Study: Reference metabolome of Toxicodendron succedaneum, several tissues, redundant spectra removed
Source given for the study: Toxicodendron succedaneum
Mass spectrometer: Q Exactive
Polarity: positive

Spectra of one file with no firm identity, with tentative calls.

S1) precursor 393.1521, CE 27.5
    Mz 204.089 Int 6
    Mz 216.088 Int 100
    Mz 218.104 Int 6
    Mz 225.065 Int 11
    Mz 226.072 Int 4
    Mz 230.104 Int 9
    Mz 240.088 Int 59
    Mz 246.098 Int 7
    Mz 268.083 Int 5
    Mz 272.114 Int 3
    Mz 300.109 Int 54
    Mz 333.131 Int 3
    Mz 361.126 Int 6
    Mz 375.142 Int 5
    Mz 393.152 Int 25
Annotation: [M+H]+ of C16H20N6O6; best candidate, uncertain: COC(=O)NC(C(=O)OC)C(O)Cc1c(C)nc2n(C)c3nc[nH]c3c(=O)n12. Confidence 0.66.
Fragment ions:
  204.089 C9H10N5O+
  216.088 C10H10N5O+
  218.104 C10H12N5O+
  225.065 C11H7N5O+•
  240.088 C12H10N5O+
  268.083 C13H10N5O2+
  300.109 C14H14N5O3+
  361.126 C15H17N6O5+
  375.142 C16H19N6O5+
  393.152 precursor
Candidates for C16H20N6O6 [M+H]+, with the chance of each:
  COC(=O)NC(C(=O)OC)C(O)Cc1c(C)nc2n(C)c3nc[nH]c3c(=O)n12: 0.66
  COC(=O)NC(CC(O)c1c(C)nc2n(C)c3nc[nH]c3c(=O)n12)C(=O)OC (in silico): 0.03
  not listed: 0.31

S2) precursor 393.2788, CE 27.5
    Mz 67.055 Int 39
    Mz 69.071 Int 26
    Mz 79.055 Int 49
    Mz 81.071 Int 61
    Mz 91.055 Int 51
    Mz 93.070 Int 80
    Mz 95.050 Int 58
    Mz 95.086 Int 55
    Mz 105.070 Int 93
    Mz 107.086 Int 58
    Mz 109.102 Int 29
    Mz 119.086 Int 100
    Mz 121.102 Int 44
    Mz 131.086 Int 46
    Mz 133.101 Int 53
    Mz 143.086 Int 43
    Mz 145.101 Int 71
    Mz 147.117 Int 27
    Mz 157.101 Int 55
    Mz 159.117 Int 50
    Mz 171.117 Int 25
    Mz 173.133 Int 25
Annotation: Likely formula C27H36O2 ([M+H]+, ion C27H37O2+). Class: Prenol lipids. Confidence 0.74.
Fragment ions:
  67.055 C5H7+
  69.071 C5H9+
  79.055 C6H7+
  81.071 C6H9+
  91.055 C7H7+
  93.070 C7H9+
  95.050 C6H7O+
  95.086 C7H11+
  105.070 C8H9+
  107.086 C8H11+
  109.102 C8H13+
  119.086 C9H11+
  121.102 C9H13+
  131.086 C10H11+
  133.101 C10H13+
  143.086 C11H11+
  145.101 C11H13+
  147.117 C11H15+
  157.101 C12H13+
  159.117 C12H15+
  171.117 C13H15+
  173.133 C13H17+
Candidates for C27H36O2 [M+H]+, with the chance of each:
  3-hydroxy-10'-apo-alpha-carotenal, CC(C=CC=O)=CC=CC=C(C)C=CC=C(C)C=CC1C(C)=CC(O)CC1(C)C: 0.37
  not listed: 0.63

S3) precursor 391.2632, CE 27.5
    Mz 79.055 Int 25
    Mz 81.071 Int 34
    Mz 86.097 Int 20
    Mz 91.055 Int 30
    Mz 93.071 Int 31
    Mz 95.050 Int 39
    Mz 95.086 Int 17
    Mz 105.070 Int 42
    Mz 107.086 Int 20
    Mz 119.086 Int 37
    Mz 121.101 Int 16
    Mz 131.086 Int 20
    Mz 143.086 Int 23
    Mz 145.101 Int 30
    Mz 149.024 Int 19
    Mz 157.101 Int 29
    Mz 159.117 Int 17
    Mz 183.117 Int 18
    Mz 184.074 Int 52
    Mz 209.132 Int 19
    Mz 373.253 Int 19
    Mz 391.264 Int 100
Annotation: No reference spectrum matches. Ranked ion formulas (unconfirmed): C19H39N2O4S+ (85% of fragment height). Mass differences fit H2O to 373.253. By mass alone: 159.117 C12H15+, 157.101 C12H13+, 145.101 C11H13+, 143.086 C11H11+, 131.086 C10H11+, 121.101 C9H13+, 119.086 C9H11+, 107.086 C8H11+, 105.070 C8H9+, 95.086 C7H11+, 95.050 C6H7O+, 93.071 C7H9+, 91.055 C7H7+.

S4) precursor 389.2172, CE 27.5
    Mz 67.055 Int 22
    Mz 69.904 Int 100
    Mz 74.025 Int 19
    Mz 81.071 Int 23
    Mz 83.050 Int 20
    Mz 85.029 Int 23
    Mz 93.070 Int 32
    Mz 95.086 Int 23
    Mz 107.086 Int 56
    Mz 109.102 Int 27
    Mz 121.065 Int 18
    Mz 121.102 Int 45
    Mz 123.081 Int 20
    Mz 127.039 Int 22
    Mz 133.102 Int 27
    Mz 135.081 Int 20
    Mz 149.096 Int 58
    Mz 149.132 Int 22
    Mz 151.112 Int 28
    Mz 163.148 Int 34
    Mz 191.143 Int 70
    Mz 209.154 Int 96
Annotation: Likely formula C19H32O8 ([M+H]+, ion C19H33O8+). Class: Fatty Acyls. Confidence 0.93.
Fragment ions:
  67.055 C5H7+
  81.071 C6H9+
  83.050 C5H7O+
  85.029 C4H5O2+
  93.070 C7H9+
  95.086 C7H11+
  107.086 C8H11+
  109.102 C8H13+
  121.065 C8H9O+
  121.102 C9H13+
  123.081 C8H11O+
  127.039 C6H7O3+
  133.102 C10H13+
  135.081 C9H11O+
  149.096 C10H13O+
  151.112 C10H15O+
  163.148 C12H19+
  191.143 C13H19O+
  209.154 C13H21O2+

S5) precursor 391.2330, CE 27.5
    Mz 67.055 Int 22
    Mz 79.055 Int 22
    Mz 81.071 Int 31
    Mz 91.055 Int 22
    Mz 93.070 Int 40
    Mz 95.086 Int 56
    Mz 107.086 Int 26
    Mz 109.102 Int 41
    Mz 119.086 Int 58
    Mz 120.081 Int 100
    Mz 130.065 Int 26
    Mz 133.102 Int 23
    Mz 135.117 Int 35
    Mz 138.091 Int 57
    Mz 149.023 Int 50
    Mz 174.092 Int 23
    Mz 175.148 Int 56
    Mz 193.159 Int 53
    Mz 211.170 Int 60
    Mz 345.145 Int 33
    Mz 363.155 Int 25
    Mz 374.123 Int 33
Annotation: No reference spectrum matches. Formula: undetermined. Mass differences fit C6H12O6 to 211.170. By mass alone: 138.091 C8H12NO+, 135.117 C10H15+, 133.102 C10H13+, 130.065 C9H8N+, 120.081 C8H10N+, 119.086 C9H11+, 109.102 C8H13+, 107.086 C8H11+, 95.086 C7H11+, 93.070 C7H9+.

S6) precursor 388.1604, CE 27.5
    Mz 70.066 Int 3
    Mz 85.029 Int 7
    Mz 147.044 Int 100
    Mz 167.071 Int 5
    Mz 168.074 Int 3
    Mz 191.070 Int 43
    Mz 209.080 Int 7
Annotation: Ion formula probably C17H26NO9+. Confidence 0.80.
Fragment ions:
  85.029 C4H5O2+
  147.044 C9H7O2+
  167.071 C9H11O3+
  191.070 C11H11O3+
  209.080 C11H13O4+

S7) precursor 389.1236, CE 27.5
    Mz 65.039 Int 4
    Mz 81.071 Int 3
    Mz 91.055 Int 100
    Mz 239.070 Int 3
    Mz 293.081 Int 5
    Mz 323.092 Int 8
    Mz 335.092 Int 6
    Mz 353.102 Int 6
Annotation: [M+H-H2O]+ of C20H22O9; a weak lead is trichocarpin, O=C(OCc1ccccc1)c1cc(O)ccc1OC1OC(CO)C(O)C(O)C1O or something close to it. Confidence 0.67.
Fragment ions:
  91.055 C7H7+
  293.081 C18H13O4+
  323.092 C19H15O5+
  335.092 C20H15O5+
  353.102 C20H17O6+

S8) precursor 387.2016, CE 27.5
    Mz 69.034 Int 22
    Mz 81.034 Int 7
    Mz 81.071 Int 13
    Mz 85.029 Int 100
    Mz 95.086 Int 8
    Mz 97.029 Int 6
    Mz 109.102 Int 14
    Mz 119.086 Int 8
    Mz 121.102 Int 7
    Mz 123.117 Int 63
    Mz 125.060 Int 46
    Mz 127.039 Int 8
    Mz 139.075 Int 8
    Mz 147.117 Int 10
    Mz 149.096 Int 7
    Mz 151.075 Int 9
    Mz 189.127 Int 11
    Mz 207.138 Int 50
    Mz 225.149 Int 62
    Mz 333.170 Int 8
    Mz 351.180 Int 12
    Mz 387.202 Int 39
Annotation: Likely formula C19H30O8 ([M+H]+, ion C19H31O8+). Confidence 0.81.
Fragment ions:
  69.034 C4H5O+
  81.034 C5H5O+
  81.071 C6H9+
  85.029 C4H5O2+
  95.086 C7H11+
  97.029 C5H5O2+
  109.102 C8H13+
  119.086 C9H11+
  121.102 C9H13+
  123.117 C9H15+
  125.060 C7H9O2+
  127.039 C6H7O3+
  139.075 C8H11O2+
  147.117 C11H15+
  149.096 C10H13O+
  151.075 C9H11O2+
  189.127 C13H17O+
  207.138 C13H19O2+
  225.149 C13H21O3+
  333.170 C19H25O5+
  351.180 C19H27O6+
  387.202 precursor
Candidates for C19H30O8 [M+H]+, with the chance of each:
  CC(=O)C=C(O)C1=C(C)CC(OC2OC(CO)C(O)C(O)C2O)CC1(C)C: 0.16
  CC(=O)C=CC12OC1(C)CC(OC1OC(CO)C(O)C(O)C1O)CC2(C)C: 0.04
  not listed: 0.80

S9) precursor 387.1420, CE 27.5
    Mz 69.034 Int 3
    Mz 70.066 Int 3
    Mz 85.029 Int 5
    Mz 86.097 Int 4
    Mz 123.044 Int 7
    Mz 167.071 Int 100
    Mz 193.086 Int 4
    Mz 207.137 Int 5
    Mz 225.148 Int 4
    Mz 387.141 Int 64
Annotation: Ion formula probably C19H24NaO7+. Confidence 0.73.
Fragment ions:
  85.029 C4H5O2+
  123.044 C7H7O2+
  167.071 C9H11O3+
  207.137 C13H19O2+
  387.141 precursor

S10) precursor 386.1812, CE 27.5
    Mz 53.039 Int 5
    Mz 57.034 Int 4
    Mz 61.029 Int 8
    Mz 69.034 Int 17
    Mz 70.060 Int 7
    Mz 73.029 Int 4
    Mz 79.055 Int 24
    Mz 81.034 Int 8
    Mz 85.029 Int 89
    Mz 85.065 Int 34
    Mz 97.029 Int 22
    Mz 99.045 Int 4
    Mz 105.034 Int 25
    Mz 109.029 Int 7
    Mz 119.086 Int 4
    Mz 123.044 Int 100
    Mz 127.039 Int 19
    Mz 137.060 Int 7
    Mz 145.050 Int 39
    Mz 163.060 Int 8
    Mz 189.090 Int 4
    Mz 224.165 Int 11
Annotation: [M+NH4]+ of C18H24O8; a weak lead is CC(=CCOC(=O)c1ccccc1)COC1OC(CO)C(O)C(O)C1O or something close to it. Class: Fatty Acyls. Confidence 0.51.
Fragment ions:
  53.039 C4H5+
  57.034 C3H5O+
  61.029 C2H5O2+
  69.034 C4H5O+
  73.029 C3H5O2+
  79.055 C6H7+
  81.034 C5H5O+
  85.029 C4H5O2+
  85.065 C5H9O+
  97.029 C5H5O2+
  99.045 C5H7O2+
  105.034 C7H5O+
  109.029 C6H5O2+
  119.086 C9H11+
  123.044 C7H7O2+
  127.039 C6H7O3+
  137.060 C8H9O2+
  145.050 C6H9O4+
  163.060 C6H11O5+
  189.090 C12H13O2+
  224.165 C13H22NO2+

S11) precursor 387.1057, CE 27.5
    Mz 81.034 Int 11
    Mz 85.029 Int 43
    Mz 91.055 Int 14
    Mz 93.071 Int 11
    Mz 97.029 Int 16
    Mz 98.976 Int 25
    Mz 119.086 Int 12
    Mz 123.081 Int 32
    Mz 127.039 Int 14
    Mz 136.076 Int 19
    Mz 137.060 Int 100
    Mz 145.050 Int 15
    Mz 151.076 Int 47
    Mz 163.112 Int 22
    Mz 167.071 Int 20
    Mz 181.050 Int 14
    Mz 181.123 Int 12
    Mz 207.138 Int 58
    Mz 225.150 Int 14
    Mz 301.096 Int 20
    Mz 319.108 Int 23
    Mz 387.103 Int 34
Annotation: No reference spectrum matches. Formula: undetermined. By mass alone: 167.071 C9H11O3+, 163.112 C11H15O+, 151.076 C9H11O2+, 145.050 C6H9O4+, 137.060 C8H9O2+, 136.076 C8H10NO+, 127.039 C6H7O3+, 123.081 C8H11O+, 119.086 C9H11+, 97.029 C5H5O2+.

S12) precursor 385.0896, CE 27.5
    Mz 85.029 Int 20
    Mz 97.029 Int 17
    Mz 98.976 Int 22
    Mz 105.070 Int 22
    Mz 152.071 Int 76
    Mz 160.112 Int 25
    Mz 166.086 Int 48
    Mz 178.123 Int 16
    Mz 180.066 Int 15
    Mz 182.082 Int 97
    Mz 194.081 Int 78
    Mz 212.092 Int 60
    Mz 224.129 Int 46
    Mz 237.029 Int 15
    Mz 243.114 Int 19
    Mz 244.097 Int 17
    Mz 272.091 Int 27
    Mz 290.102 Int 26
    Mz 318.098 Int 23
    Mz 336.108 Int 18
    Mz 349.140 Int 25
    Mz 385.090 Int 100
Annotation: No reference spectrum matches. Formula: undetermined. By mass alone: 160.112 C11H14N+, 152.071 C8H10NO2+, 105.070 C8H9+, 97.029 C5H5O2+.

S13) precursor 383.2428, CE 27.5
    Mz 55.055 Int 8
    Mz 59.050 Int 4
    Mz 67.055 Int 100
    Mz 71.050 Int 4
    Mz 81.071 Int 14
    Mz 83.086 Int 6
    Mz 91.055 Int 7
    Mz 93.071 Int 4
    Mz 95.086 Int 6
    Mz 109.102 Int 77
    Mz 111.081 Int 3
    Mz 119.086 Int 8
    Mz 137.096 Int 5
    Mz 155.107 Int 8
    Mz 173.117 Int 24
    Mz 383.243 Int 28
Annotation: Ion formula probably C21H35O6+. The call may need more than this one scan. Confidence 0.61.
Fragment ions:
  55.055 C4H7+
  59.050 C3H7O+
  67.055 C5H7+
  81.071 C6H9+
  83.086 C6H11+
  91.055 C7H7+
  93.071 C7H9+
  95.086 C7H11+
  109.102 C8H13+
  119.086 C9H11+
  137.096 C9H13O+
  155.107 C9H15O2+
  173.117 C9H17O3+
  383.243 precursor

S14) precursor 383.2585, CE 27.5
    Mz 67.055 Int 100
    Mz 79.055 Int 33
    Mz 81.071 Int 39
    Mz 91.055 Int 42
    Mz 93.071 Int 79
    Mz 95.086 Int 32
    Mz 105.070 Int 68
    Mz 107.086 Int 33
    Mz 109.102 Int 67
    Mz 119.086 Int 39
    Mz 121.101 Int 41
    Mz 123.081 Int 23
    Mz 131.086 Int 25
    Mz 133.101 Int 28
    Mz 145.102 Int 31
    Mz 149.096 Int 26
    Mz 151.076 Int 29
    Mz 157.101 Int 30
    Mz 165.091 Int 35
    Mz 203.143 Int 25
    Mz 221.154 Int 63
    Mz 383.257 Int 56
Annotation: Likely formula C25H34O3 ([M+H]+, ion C25H35O3+). Confidence 0.74.
Fragment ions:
  67.055 C5H7+
  79.055 C6H7+
  81.071 C6H9+
  91.055 C7H7+
  93.071 C7H9+
  95.086 C7H11+
  105.070 C8H9+
  107.086 C8H11+
  109.102 C8H13+
  119.086 C9H11+
  121.101 C9H13+
  123.081 C8H11O+
  131.086 C10H11+
  133.101 C10H13+
  145.102 C11H13+
  149.096 C10H13O+
  151.076 C9H11O2+
  157.101 C12H13+
  165.091 C10H13O2+
  203.143 C14H19O+
  221.154 C14H21O2+
  383.257 precursor
Candidates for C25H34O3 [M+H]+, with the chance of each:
  5,6-epoxy-3-hydroxy-5,6-dihydro-12'-apo-beta-caroten-12'-al, CC(C=O)=CC=CC=C(C)C=CC=C(C)C=CC12OC1(C)CC(O)CC2(C)C: 0.25
  CC(C=O)=CC=CC=C(C)C=CC=C(C)C=C=C1C(C)(C)CC(O)CC1(C)O: 0.04
  CC(C=CC=C(C)C=CC1=C(C)C(=O)C(O)CC1(C)C)=CC=CC=C(C)CO (in silico): 0.03
  not listed: 0.68

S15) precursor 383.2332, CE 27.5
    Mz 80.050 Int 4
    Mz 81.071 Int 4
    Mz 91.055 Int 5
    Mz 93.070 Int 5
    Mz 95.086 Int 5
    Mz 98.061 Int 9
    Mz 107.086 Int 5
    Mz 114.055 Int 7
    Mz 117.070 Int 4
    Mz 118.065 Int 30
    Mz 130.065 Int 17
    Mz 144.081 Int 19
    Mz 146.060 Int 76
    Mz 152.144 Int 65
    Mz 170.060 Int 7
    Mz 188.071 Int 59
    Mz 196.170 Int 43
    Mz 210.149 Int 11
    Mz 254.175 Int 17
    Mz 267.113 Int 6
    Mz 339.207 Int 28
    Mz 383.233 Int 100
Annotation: Likely formula C23H30N2O3 ([M+H]+, ion C23H31N2O3+). Confidence 0.89.
Fragment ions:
  80.050 C5H6N+
  81.071 C6H9+
  91.055 C7H7+
  93.070 C7H9+
  95.086 C7H11+
  98.061 C5H8NO+
  107.086 C8H11+
  114.055 C5H8NO2+
  117.070 C9H9+
  118.065 C8H8N+
  130.065 C9H8N+
  144.081 C10H10N+
  146.060 C9H8NO+
  152.144 C10H18N+
  170.060 C11H8NO+
  188.071 C11H10NO2+
  196.170 C12H22NO+
  210.149 C12H20NO2+
  254.175 C14H24NO3+
  267.113 C16H15N2O2+
  339.207 C21H27N2O2+
  383.233 precursor

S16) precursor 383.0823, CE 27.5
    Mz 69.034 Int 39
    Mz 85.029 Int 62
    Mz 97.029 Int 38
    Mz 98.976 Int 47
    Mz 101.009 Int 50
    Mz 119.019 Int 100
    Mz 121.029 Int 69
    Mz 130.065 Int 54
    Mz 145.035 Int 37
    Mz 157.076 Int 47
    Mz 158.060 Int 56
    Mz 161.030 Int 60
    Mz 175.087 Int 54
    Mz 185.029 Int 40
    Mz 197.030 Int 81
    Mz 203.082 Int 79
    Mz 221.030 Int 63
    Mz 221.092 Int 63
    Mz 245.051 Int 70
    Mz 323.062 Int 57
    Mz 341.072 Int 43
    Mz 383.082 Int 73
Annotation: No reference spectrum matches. Formula: undetermined. Mass differences fit C2H2O to 341.072, C2H4O2 to 323.062, C6H10O5 to 221.030. By mass alone: 157.076 C10H9N2+, 130.065 C9H8N+, 97.029 C5H5O2+.

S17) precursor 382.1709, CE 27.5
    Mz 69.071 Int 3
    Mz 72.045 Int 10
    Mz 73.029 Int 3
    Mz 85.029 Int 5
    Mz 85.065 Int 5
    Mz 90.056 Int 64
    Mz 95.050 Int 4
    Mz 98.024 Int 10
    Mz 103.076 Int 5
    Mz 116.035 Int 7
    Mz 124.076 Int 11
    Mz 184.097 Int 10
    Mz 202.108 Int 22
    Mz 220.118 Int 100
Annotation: [M+H]+ of C15H27NO10; a weak lead is CC(C)(COC1OC(CO)C(O)C(O)C1O)C(O)C(=O)NCCC(=O)O or something close to it. Class: Fatty Acyls. Confidence 0.68.
Fragment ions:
  72.045 C3H6NO+
  85.029 C4H5O2+
  85.065 C5H9O+
  90.056 C3H8NO2+
  95.050 C6H7O+
  98.024 C4H4NO2+
  103.076 C5H11O2+
  116.035 C4H6NO3+
  124.076 C7H10NO+
  184.097 C9H14NO3+
  202.108 C9H16NO4+
  220.118 C9H18NO5+
Candidates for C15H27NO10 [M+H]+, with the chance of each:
  CC(C)(COC1OC(CO)C(O)C(O)C1O)C(O)C(=O)NCCC(=O)O: 0.23
  not listed: 0.77

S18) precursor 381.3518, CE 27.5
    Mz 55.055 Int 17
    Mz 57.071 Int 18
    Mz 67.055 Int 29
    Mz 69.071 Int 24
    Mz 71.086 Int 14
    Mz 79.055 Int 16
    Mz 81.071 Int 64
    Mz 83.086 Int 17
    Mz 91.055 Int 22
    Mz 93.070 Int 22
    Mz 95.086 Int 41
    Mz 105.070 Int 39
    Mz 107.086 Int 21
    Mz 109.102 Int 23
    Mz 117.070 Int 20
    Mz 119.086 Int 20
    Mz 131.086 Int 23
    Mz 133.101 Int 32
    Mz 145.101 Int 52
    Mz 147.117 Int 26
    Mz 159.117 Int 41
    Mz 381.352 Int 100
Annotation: Likely formula C28H48O2 ([M+H-2H2O]+, ion C28H45+). Class: Steroids and steroid derivatives. Confidence 0.83.
Fragment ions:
  55.055 C4H7+
  57.071 C4H9+
  67.055 C5H7+
  69.071 C5H9+
  71.086 C5H11+
  79.055 C6H7+
  81.071 C6H9+
  83.086 C6H11+
  91.055 C7H7+
  93.070 C7H9+
  95.086 C7H11+
  105.070 C8H9+
  107.086 C8H11+
  109.102 C8H13+
  117.070 C9H9+
  119.086 C9H11+
  131.086 C10H11+
  133.101 C10H13+
  145.101 C11H13+
  147.117 C11H15+
  159.117 C12H15+
  381.352 precursor
Candidates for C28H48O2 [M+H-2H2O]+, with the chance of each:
  CC(C)C(C)CCC(C)C1CCC2C3C(O)C=C4CC(O)CCC4(C)C3CCC12C: 0.10
  not listed: 0.90

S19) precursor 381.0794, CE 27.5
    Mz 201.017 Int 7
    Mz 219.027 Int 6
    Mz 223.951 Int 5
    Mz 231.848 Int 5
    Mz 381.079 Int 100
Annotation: Ion formula probably C15H18NaO10+. Confidence 0.89.
Fragment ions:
  201.017 C9H6NaO4+
  219.027 C9H8NaO5+
  381.079 precursor

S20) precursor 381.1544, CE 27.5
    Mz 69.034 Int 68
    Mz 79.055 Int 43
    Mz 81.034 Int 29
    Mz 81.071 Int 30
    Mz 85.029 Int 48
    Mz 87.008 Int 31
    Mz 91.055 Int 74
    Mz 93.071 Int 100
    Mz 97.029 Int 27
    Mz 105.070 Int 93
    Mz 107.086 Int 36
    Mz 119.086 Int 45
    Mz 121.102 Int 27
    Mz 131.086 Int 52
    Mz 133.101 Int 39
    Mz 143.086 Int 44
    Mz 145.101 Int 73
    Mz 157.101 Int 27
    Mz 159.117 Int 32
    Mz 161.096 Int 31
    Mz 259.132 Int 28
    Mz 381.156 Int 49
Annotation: Likely formula C19H24O8 ([M+H]+, ion C19H25O8+). Confidence 0.82.
Fragment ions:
  69.034 C4H5O+
  79.055 C6H7+
  81.034 C5H5O+
  81.071 C6H9+
  85.029 C4H5O2+
  87.008 C3H3O3+
  91.055 C7H7+
  93.071 C7H9+
  97.029 C5H5O2+
  105.070 C8H9+
  107.086 C8H11+
  119.086 C9H11+
  121.102 C9H13+
  131.086 C10H11+
  133.101 C10H13+
  143.086 C11H11+
  145.101 C11H13+
  157.101 C12H13+
  159.117 C12H15+
  161.096 C11H13O+
  259.132 C16H19O3+
  381.156 precursor

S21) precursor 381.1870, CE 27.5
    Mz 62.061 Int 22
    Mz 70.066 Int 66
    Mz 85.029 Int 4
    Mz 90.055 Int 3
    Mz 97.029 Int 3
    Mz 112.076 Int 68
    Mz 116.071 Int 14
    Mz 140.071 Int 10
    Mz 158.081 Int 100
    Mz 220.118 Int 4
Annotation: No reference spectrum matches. Formula: undetermined. By mass alone: 158.081 C7H12NO3+, 140.071 C7H10NO2+, 116.071 C5H10NO2+, 112.076 C6H10NO+.

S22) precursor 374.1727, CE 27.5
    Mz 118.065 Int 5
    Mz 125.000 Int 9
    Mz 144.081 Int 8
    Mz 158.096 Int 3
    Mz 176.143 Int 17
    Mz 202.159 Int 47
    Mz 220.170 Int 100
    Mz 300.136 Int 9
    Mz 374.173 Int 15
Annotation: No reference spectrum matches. Ranked ion formulas (unconfirmed): C17H29NO6P+ (95% of fragment height). By mass alone: 144.081 C10H10N+.
